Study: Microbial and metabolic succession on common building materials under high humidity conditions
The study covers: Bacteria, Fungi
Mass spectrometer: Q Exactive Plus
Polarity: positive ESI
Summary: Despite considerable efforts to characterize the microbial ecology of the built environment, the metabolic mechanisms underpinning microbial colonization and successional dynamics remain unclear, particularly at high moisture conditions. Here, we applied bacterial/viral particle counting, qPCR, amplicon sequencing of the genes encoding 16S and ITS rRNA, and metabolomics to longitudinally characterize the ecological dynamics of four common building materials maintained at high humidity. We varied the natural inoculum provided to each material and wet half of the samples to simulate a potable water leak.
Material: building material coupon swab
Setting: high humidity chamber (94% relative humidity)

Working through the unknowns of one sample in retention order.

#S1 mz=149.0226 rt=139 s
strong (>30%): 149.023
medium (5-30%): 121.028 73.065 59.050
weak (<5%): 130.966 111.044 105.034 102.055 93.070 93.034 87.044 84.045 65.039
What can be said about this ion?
The ion is C8H5O3+.

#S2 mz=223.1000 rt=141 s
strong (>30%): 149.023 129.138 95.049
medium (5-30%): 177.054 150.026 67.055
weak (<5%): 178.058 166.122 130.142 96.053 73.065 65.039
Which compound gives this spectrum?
Low-mass fragments fit 67.055 C5H7+.

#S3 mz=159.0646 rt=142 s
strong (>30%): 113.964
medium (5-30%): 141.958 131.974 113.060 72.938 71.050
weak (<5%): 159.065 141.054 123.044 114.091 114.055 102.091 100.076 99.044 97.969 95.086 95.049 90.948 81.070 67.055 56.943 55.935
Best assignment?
Reads as inorganic or metal-containing ion.

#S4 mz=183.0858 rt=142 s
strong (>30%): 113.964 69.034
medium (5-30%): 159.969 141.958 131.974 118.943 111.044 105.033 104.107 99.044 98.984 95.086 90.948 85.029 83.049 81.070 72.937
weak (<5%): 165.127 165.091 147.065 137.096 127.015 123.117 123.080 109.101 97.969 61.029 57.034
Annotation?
The ion is C6H15O6+. Some main peaks are unassigned, so the spectrum may be mixed.

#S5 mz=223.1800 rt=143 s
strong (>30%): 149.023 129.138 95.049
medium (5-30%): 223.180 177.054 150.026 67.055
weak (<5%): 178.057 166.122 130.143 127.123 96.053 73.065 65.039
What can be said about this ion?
The ion is C13H23N2O+. This scan alone may not settle the call. Some main peaks are unassigned, so the spectrum may be mixed.

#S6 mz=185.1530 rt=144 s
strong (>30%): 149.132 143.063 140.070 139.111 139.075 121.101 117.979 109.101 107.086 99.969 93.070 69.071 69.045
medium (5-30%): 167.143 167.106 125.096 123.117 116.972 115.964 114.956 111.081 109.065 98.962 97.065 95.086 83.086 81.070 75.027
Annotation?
Likely formula C11H20O2 ([M+H]+, ion C11H21O2+).

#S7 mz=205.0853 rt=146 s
strong (>30%): 188.070 149.023 [C8H5O3+ (loss of C4H8)]
medium (5-30%): 186.958 171.066 163.939 153.127 146.060 135.116 109.101 107.086 [C8H11+ (loss of C4H2O3)] 87.044 [C4H7O2+ (loss of C8H6O)] 85.029 [C4H5O2+ (loss of C8H8O)] 57.071 [C4H9+ (loss of C8H4O3)]
weak (<5%): 169.087 159.091 153.054 150.027 145.930 144.080 141.959 138.054 135.945 125.059 113.964 95.086 93.070 81.070 67.055
Annotation?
The ion is C12H13O3+. This scan alone may not settle the call.
Possible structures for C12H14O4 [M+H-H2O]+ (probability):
Monobutyl phthalate, CCCCOC(=O)c1ccccc1C(=O)O: 9%
Diethyl phthalate, CCOC(=O)c1ccccc1C(=O)OCC: 6%
something else: 85%

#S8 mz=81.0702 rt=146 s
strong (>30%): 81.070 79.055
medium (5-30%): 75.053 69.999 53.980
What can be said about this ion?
Tentative composition C6H9+.

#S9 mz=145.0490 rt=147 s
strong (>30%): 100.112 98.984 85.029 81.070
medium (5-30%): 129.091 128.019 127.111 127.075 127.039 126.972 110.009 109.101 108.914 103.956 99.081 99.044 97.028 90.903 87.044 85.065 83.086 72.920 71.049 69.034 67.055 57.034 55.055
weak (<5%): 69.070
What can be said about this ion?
The ion is C6H9O4+. This scan alone may not settle the call. Some main peaks are unassigned, so the spectrum may be mixed.

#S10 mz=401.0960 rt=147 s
strong (>30%): 127.015 [C2H8O4P+] 98.984 [H4O4P+]
medium (5-30%): 201.052 [C5H14O6P+]
Which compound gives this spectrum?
Tentative composition C10H27O12P2+.
Possible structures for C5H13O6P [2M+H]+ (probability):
2,3-dihydroxypropyl ethyl hydrogen phosphate, CCOP(=O)(O)OCC(O)CO: 30%
1,3-dihydroxypropan-2-yl ethyl hydrogen phosphate, CCOP(=O)(O)OC(CO)CO: 19%
something else: 51%

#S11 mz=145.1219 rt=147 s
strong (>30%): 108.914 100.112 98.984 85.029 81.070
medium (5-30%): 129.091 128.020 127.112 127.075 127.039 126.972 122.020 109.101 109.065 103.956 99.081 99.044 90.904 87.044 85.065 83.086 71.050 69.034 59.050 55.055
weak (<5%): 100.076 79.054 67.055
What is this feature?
Likely formula C8H16O2 ([M+H]+, ion C8H17O2+). Some main peaks are unassigned, so the spectrum may be mixed.

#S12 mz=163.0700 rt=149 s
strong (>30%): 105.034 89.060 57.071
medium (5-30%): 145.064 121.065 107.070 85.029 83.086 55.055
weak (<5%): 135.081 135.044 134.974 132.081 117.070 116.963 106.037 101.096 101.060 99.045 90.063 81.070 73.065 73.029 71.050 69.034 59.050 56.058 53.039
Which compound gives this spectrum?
Low-mass fragments fit 107.070 C4H11O3+, 89.060 C4H9O2+, 85.029 C4H5O2+. Possible markers: 89.060 (polyethylene glycol unit).

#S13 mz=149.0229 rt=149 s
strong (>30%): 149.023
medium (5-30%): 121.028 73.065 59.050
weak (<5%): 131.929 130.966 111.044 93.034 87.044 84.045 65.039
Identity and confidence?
The ion is C8H5O3+.

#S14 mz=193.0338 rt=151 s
strong (>30%): 164.984 139.002 129.018 [C5H5O4+ (loss of CH2O2 + H2O)] 119.049 111.008 [C5H3O3+ (loss of CH6O4)] 59.050 [C3H7O+ (loss of C3H2O6)]
medium (5-30%): 175.148 157.013 [C6H5O5+ (loss of 2 H2O)] 146.973 135.117 135.044 133.927 120.052 111.044 105.034 101.060 101.024 [C4H5O3+ (loss of C2H4O4)] 83.013 [C4H3O2+ (loss of C2H6O5)] 68.998 [C3HO2+ (loss of C3H8O5)]
weak (<5%): 147.043 113.939 95.086 87.045 [C4H7O2+ (loss of C2H2O5)] 81.070 67.055 65.991
Best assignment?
Likely Citric acid, O=C(O)CC(O)(CC(=O)O)C(=O)O (C6H8O7, [M+H]+). Class: Carboxylic acids and derivatives.
Possible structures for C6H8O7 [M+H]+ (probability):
Citric acid, O=C(O)CC(O)(CC(=O)O)C(=O)O: 70%
2-(dioxiran-3-ylmethyl)-2-hydroxybutanedioic acid, O=C(O)CC(O)(CC1OO1)C(=O)O: 8%
2-[(3R)-3,5,5-trihydroxy-2-oxooxolan-3-yl]acetic acid, O=C(O)CC1(O)CC(O)(O)OC1=O: 7%
2-(1-hydroperoxyethenyl)-2-hydroxybutanedioic acid, C=C(OO)C(O)(CC(=O)O)C(=O)O: 4%
something else: 11%

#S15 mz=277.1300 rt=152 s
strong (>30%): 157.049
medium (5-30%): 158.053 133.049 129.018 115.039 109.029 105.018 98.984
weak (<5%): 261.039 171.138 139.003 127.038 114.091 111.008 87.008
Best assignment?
Formula candidates: C11H22N2O4P+ 0.09. Low-mass fragments fit 115.039 C5H7O3+, 105.018 C3H5O4+.
